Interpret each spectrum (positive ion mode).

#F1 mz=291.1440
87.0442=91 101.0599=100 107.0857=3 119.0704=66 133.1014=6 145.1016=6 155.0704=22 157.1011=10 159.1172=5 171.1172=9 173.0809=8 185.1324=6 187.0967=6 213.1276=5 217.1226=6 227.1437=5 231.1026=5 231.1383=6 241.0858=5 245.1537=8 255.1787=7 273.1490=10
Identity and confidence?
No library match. No formula scored well. Fragments with one fitting formula: 173.0809 C8H13O4+, 155.0704 C8H11O3+, 119.0704 C5H11O3+, 101.0599 C5H9O2+, 87.0442 C4H7O2+. RT 6.2 min.

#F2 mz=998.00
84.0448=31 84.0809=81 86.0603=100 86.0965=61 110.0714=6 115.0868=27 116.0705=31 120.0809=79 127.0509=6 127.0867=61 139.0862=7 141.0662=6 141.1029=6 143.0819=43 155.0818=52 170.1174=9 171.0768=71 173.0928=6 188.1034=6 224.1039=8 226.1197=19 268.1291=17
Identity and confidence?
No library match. No formula scored well. Fragments with one fitting formula: 173.0928 C7H13N2O3+, 171.0768 C7H11N2O3+, 170.1174 C9H16NO2+, 155.0818 C7H11N2O2+, 143.0819 C6H11N2O2+, 141.1029 C7H13N2O+, 141.0662 C6H9N2O2+, 127.0867 C6H11N2O+, 127.0509 C5H7N2O2+, 120.0809 C8H10N+, 116.0705 C5H10NO2+, 115.0868 C5H11N2O+, 110.0714 C5H8N3+, 86.0965 C5H12N+, 86.0603 C4H8NO+, 84.0809 C5H10N+, 84.0448 C4H6NO+. Possible markers: 120.0809 (phenylalanine immonium), 86.0965 (leucine or isoleucine immonium), 84.0809 (lysine or pipecolate immonium). RT 6.2 min.

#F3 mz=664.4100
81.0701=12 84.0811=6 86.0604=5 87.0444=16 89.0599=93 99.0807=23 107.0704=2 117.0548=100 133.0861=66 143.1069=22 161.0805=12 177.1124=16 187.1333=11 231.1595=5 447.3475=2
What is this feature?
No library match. No formula scored well. Fragments with one fitting formula: 143.1069 C8H15O2+, 133.0861 C6H13O3+, 117.0548 C5H9O3+, 99.0807 C6H11O+, 89.0599 C4H9O2+, 87.0444 C4H7O2+, 86.0604 C4H8NO+, 84.0811 C5H10N+, 81.0701 C6H9+. Possible markers: 133.0861 (polyethylene glycol unit), 89.0599 (polyethylene glycol unit). RT 6.3 min.

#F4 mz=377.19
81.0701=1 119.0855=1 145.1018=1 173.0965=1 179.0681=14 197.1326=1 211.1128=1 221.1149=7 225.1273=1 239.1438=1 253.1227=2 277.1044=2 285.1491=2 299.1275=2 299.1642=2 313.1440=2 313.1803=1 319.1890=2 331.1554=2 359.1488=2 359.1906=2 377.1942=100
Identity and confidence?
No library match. No formula scored well. Fragments with one fitting formula: 145.1018 C11H13+, 119.0855 C9H11+, 81.0701 C6H9+. RT 6.3 min.

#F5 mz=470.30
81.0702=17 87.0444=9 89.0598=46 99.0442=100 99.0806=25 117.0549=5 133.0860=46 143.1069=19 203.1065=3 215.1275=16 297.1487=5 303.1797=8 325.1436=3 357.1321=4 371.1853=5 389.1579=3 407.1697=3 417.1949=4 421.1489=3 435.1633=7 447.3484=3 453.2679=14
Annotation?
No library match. No formula scored well. Fragments with one fitting formula: 143.1069 C8H15O2+, 133.0860 C6H13O3+, 99.0806 C6H11O+, 99.0442 C5H7O2+, 89.0598 C4H9O2+, 87.0444 C4H7O2+, 81.0702 C6H9+. Possible markers: 133.0860 (polyethylene glycol unit), 89.0598 (polyethylene glycol unit). RT 6.3 min.

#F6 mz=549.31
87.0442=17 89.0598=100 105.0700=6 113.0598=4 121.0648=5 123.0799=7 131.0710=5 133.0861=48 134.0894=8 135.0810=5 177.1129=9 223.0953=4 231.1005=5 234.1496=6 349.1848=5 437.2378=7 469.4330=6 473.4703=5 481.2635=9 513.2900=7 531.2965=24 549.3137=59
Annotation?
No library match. No formula scored well. Fragments with one fitting formula: 133.0861 C6H13O3+, 105.0700 C8H9+, 89.0598 C4H9O2+, 87.0442 C4H7O2+. Possible markers: 133.0861 (polyethylene glycol unit), 89.0598 (polyethylene glycol unit). RT 6.4 min.

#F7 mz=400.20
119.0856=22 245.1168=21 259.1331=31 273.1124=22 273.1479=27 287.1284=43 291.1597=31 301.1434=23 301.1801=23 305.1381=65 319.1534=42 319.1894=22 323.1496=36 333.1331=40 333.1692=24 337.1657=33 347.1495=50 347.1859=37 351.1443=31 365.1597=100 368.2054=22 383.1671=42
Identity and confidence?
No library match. No formula scored well. Fragments with one fitting formula: 119.0856 C9H11+. RT 6.4 min.

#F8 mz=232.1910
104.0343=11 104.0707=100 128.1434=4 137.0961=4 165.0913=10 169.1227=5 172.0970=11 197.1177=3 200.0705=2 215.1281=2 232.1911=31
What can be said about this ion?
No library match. No formula scored well. Fragments with one fitting formula: 104.0707 C4H10NO2+, 104.0343 C3H6NO3+. RT 6.4 min.

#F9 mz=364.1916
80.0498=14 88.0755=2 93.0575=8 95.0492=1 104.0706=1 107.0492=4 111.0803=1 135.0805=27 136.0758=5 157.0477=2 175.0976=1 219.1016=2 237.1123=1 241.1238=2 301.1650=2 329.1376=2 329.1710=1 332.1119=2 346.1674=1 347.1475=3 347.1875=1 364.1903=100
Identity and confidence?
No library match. No formula scored well. Fragments with one fitting formula: 136.0758 C8H10NO+, 135.0805 C9H11O+, 107.0492 C7H7O+, 88.0755 C4H10NO+, 80.0498 C5H6N+. Possible markers: 136.0758 (tyrosine immonium). RT 6.4 min.

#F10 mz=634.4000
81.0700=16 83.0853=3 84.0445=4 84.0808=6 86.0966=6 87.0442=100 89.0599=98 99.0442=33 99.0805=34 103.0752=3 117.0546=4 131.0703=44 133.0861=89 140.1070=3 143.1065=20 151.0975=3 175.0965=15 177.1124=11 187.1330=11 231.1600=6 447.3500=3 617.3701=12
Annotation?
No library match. No formula scored well. Fragments with one fitting formula: 143.1065 C8H15O2+, 133.0861 C6H13O3+, 131.0703 C6H11O3+, 99.0805 C6H11O+, 99.0442 C5H7O2+, 89.0599 C4H9O2+, 87.0442 C4H7O2+, 86.0966 C5H12N+, 84.0808 C5H10N+, 81.0700 C6H9+. Possible markers: 133.0861 (polyethylene glycol unit), 89.0599 (polyethylene glycol unit). RT 6.4 min.

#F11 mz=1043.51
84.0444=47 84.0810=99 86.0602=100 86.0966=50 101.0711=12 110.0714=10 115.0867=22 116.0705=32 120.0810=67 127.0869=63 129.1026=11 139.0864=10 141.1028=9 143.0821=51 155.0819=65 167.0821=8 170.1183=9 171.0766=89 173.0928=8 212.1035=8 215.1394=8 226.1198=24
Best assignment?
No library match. No formula scored well. Fragments with one fitting formula: 173.0928 C7H13N2O3+, 171.0766 C7H11N2O3+, 167.0821 C8H11N2O2+, 155.0819 C7H11N2O2+, 143.0821 C6H11N2O2+, 141.1028 C7H13N2O+, 139.0864 C7H11N2O+, 129.1026 C6H13N2O+, 127.0869 C6H11N2O+, 120.0810 C8H10N+, 116.0705 C5H10NO2+, 115.0867 C5H11N2O+, 110.0714 C5H8N3+, 101.0711 C4H9N2O+, 86.0966 C5H12N+, 86.0602 C4H8NO+, 84.0810 C5H10N+, 84.0444 C4H6NO+. Possible markers: 120.0810 (phenylalanine immonium), 86.0966 (leucine or isoleucine immonium), 84.0810 (lysine or pipecolate immonium). RT 6.4 min.

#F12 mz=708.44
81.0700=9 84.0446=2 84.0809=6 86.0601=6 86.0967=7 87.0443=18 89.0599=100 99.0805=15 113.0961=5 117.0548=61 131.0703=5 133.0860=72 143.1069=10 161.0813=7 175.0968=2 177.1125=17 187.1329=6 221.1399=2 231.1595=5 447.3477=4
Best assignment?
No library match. No formula scored well. Fragments with one fitting formula: 161.0813 C7H13O4+, 143.1069 C8H15O2+, 133.0860 C6H13O3+, 131.0703 C6H11O3+, 117.0548 C5H9O3+, 99.0805 C6H11O+, 89.0599 C4H9O2+, 87.0443 C4H7O2+, 86.0967 C5H12N+, 86.0601 C4H8NO+, 84.0809 C5H10N+, 81.0700 C6H9+. Possible markers: 133.0860 (polyethylene glycol unit), 89.0599 (polyethylene glycol unit). RT 6.4 min.

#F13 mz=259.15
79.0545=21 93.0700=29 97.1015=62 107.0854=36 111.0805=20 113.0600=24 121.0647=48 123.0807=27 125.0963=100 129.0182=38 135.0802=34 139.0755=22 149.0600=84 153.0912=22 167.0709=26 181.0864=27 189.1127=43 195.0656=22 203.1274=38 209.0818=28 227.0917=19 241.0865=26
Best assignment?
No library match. No formula scored well. Fragments with one fitting formula: 107.0854 C8H11+, 97.1015 C7H13+, 93.0700 C7H9+, 79.0545 C6H7+. RT 6.4 min.

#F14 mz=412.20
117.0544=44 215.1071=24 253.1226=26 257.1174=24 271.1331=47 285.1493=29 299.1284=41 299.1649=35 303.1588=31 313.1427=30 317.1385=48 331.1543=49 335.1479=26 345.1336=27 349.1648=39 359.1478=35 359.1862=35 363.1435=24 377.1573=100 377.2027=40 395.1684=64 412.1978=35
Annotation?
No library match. No formula scored well. Fragments with one fitting formula: 117.0544 C5H9O3+. RT 6.5 min.

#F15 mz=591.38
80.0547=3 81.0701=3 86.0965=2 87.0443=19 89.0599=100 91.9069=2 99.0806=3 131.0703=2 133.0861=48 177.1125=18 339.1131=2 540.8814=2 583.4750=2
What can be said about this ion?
C26H56NO13+; most likely C26H52O13 as [M+NH4]+. No structure assigned. The selected precursor is its M+1 isotope peak. RT 6.5 min.

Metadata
Source given for the study: environmental samples
Acquired on: Q Exactive
Sample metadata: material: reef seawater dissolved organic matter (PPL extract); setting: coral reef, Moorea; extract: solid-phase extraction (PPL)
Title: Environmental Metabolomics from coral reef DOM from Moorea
